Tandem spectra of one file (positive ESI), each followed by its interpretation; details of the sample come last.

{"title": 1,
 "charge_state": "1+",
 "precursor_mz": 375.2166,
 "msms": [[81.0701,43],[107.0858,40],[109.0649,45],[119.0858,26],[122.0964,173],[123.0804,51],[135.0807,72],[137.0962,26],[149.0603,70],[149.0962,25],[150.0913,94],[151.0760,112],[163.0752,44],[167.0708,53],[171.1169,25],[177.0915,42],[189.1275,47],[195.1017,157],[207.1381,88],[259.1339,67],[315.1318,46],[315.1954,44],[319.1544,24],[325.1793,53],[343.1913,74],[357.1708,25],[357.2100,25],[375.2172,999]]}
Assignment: Neutral losses: CH4O to 343.1913, C4H8 to 319.1544, C2H4O2 to 315.1954. Fragment formulas: 207.1381 C13H19O2+, 195.1017 C11H15O3+, 151.0760 C9H11O2+. C22H31O5+; most likely C22H30O5 as [M+H]+. No structure assigned. Estimated probability 0.79. Retention 6.7 min.

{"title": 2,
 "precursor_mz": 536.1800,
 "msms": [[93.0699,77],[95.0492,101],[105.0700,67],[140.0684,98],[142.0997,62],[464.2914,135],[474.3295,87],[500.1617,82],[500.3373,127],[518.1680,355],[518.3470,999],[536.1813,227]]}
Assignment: Small ions: 105.0700 C8H9+, 95.0492 C6H7O+, 93.0699 C7H9+. No formula scored well. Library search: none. Retention 6.7 min.

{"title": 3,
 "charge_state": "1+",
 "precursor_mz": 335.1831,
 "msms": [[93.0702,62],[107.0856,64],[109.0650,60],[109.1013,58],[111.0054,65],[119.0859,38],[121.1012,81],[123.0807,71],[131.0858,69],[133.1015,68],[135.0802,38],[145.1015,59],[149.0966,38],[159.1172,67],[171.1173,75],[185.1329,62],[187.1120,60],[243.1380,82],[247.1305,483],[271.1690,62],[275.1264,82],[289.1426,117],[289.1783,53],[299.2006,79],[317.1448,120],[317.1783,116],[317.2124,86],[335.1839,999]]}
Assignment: Neutral losses: CH2O2 to 289.1783. Fragment formulas: 275.1264 C14H20NaO4+, 247.1305 C13H20NaO3+, 243.1380 C16H19O2+. C17H28NaO5+; most likely C17H28O5 as [M+Na]+. No structure assigned. Estimated probability 0.71. Retention 6.7 min.
Possible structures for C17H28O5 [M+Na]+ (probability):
  Arteether, CCOC1OC2OC3(C)CCC4C(C)CCC(C1C)C24OO3, p=0.15
  CCC1OC2OC3(C)CCC4C(C)CCC(C1(C)O)C24OO3, p=0.06
  CC1CCC2C(C)C(CCO)OC3OC4(C)CCC1C32OO4, p=0.04
  not listed, p=0.75

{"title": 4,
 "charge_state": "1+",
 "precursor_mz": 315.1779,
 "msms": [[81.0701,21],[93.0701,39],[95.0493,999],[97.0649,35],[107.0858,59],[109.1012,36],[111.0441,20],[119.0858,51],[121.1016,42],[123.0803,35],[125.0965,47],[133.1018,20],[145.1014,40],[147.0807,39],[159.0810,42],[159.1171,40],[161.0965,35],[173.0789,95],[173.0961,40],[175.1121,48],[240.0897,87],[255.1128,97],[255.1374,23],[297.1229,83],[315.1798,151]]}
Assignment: Small ions: 119.0858 C9H11+, 107.0858 C8H11+, 95.0493 C6H7O+. Ranked ion formulas (unconfirmed): C20H27OS+ (77% of fragment height); C14H28NaO6+ (83% of fragment height). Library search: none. Retention 6.7 min.

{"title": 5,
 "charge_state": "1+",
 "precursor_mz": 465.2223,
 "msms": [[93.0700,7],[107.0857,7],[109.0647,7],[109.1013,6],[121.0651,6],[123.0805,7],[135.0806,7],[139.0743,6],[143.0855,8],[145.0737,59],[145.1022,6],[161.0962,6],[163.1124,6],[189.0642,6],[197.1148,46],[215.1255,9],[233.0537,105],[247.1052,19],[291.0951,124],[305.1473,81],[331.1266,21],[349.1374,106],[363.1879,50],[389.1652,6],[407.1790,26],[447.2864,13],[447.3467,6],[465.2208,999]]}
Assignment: Small ions: 143.0855 C11H11+, 123.0805 C8H11O+, 109.0647 C7H9O+, 107.0857 C8H11+, 93.0700 C7H9+. No formula scored well. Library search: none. Retention 6.7 min.

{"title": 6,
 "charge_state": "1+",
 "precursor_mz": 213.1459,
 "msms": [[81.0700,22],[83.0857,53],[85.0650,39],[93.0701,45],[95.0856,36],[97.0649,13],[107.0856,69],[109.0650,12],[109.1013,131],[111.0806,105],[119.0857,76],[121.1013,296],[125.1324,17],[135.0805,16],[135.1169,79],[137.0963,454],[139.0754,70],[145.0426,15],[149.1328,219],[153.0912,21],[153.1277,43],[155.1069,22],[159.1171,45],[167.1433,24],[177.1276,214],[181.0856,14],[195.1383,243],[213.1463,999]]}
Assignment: Tentative composition C10H22NaO3+. Another ion of the same compound would help confirm this. Retention 6.7 min.

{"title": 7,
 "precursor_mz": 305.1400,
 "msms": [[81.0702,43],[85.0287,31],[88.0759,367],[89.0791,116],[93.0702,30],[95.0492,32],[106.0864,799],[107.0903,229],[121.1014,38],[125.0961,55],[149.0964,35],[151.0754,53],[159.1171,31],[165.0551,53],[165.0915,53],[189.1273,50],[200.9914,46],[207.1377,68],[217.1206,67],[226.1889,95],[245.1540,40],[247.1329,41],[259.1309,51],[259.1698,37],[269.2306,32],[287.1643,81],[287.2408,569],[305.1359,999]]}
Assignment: Small ions: 165.0915 C10H13O2+, 125.0961 C8H13O+, 88.0759 C4H10NO+, 81.0702 C6H9+. No formula scored well. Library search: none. Retention 6.8 min.

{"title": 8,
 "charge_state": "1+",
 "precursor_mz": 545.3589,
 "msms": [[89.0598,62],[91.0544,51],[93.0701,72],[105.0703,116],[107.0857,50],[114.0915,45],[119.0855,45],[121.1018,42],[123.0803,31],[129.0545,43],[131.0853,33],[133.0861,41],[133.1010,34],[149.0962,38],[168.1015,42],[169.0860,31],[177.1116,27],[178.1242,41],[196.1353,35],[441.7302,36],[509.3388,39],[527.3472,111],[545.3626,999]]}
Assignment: Neutral losses: H2O to 527.3472, 2 H2O to 509.3388. Small ions: 107.0857 C8H11+, 105.0703 C8H9+, 93.0701 C7H9+, 91.0544 C7H7+, 89.0598 C4H9O2+. No formula scored well. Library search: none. Retention 6.8 min.

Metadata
Sample origin: Pseudo-nitzschia hasleana
Mass spectrometer: Q-Exactive
Study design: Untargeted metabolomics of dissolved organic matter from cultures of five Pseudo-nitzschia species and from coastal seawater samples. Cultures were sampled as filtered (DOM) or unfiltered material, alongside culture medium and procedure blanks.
Material: culture dissolved organic matter
Extract: filtered (DOM)
Data set: Pseudonitzschia Metabolomes
Repository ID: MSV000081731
